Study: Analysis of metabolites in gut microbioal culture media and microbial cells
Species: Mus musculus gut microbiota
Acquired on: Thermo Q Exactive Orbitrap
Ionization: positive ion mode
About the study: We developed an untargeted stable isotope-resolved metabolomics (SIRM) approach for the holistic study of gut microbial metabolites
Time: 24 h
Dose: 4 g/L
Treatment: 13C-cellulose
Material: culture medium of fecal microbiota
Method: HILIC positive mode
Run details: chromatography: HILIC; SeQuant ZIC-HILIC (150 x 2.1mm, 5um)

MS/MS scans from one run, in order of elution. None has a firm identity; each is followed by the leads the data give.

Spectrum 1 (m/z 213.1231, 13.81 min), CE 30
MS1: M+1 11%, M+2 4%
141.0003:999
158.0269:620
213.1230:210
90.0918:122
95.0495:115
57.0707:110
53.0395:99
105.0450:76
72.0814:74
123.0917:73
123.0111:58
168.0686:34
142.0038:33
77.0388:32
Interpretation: Ion formula C10H17N2O3+; adduct and structure open. This ion alone may not settle the call.

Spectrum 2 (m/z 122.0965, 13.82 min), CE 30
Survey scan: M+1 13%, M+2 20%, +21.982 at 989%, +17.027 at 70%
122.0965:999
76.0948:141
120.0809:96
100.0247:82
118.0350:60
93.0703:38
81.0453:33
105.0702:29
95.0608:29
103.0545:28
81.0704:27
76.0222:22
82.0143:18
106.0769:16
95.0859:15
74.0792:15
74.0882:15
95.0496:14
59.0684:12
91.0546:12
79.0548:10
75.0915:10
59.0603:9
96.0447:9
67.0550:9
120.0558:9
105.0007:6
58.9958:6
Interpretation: Best ion formula, uncertain: C8H12N+. This ion alone may not settle the call.

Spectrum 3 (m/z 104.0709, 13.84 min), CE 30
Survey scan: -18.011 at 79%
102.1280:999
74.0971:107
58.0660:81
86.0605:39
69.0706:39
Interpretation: Best ion formula, uncertain: C4H10NO2+. Much of the strong signal is not assigned to this ion.

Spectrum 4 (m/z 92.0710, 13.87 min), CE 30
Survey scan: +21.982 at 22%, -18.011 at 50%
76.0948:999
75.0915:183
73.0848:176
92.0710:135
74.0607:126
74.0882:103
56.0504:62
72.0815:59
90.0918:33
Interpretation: Mass differences fit H2O to 74.0607. Small ions: 74.0607 C3H8NO+.

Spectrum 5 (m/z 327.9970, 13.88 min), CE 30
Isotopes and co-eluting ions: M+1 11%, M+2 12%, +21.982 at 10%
221.9886:999 C6H8NO4S2+
175.9833:796 C5H6NO2S2+
177.9990:101 C5H8NO2S2+
203.9780:91 C6H6NO3S2+
189.0091:73
222.9926:71
144.0113:67 C5H6NO2S+
131.9935:66
160.0062:59 C5H6NO3S+
72.0815:54 C4H10N+
190.0171:53 C6H8NO4S+
129.9780:51
188.0011:49 C6H6NO4S+
117.9958:48 C3H4NO2S+
176.9873:43
145.0191:42
86.0968:41 C5H12N+
151.9834:36
212.0942:35
281.9920:33
Interpretation: Best ion formula, uncertain: C9H14NO6S3+.

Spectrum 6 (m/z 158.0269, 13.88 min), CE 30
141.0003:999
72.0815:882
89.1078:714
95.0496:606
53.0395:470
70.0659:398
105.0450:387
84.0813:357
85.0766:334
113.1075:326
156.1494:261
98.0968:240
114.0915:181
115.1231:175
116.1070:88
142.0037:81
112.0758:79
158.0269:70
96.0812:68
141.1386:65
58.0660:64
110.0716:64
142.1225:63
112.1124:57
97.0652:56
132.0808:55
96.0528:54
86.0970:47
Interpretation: Likely Benzenesulfonamide, NS(=O)(=O)c1ccccc1 or a close isomer (C6H7NO2S, [M+H]+). Much of the strong signal is not assigned to this ion. The spectrum may be mixed.

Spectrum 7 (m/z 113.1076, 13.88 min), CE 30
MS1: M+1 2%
72.0451:999
72.0815:748 C4H10N+ loss of C2H3N
70.0659:429 C4H8N+ loss of C2H5N
113.1075:274 precursor
60.0452:262
55.0551:261 C4H7+ loss of C2H6N2
96.0812:239 C6H10N+ loss of NH3
111.0919:238
111.0808:52
68.0503:47 C4H6N+ loss of C2H7N
97.0653:46
95.0607:43
58.0660:42 C3H8N+ loss of C3H5N
86.0606:34
79.0549:32
69.0706:30
Interpretation: Ion formula C6H13N2+; adduct and structure open.

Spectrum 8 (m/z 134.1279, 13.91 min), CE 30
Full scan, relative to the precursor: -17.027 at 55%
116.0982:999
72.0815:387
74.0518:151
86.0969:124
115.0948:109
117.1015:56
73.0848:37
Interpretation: Best ion formula, uncertain: C5H16N3O+. This ion alone may not settle the call. Much of the strong signal is not assigned to this ion.
